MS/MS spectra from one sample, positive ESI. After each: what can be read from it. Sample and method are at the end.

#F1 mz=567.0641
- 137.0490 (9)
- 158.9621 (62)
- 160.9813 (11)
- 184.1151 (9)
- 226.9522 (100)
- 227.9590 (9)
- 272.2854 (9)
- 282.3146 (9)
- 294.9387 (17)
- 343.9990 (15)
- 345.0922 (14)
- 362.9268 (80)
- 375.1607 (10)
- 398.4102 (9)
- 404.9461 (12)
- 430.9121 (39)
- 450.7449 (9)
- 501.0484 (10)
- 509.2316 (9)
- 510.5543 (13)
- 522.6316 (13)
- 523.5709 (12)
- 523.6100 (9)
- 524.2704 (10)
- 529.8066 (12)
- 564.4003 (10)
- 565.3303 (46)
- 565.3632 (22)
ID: Likely inorganic or metal-containing ion. A better scan would help confirm this. Estimated probability 0.71. Elutes at 11.1 min.

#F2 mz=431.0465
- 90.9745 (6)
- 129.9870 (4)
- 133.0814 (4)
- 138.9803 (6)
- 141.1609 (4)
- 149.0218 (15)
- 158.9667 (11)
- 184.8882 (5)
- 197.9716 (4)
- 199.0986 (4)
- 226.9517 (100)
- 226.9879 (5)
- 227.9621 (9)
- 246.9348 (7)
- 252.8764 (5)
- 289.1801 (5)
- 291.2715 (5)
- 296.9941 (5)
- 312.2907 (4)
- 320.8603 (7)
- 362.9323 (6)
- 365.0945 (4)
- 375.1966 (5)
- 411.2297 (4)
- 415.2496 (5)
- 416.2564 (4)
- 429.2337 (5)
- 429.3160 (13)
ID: Likely inorganic or metal-containing ion. A better scan would help confirm this. Estimated probability 0.76. Elutes at 11.2 min.

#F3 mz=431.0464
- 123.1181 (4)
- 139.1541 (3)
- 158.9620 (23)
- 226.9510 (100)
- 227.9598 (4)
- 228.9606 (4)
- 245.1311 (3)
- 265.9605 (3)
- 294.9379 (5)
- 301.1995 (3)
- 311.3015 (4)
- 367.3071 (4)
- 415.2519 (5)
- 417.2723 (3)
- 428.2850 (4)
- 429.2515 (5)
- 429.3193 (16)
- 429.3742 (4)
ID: Likely inorganic or metal-containing ion. Estimated probability 0.80. Elutes at 11.8 min.

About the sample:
Organism: Cyanobacteria
MS platform: maXis
Study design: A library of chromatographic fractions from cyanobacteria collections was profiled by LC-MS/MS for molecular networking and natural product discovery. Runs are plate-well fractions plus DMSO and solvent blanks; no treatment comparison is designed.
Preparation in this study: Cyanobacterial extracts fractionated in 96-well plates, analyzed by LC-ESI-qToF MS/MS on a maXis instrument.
This injection: method: LC-ESI-qToF MS/MS, maXis
Dataset: Cyanobacteria
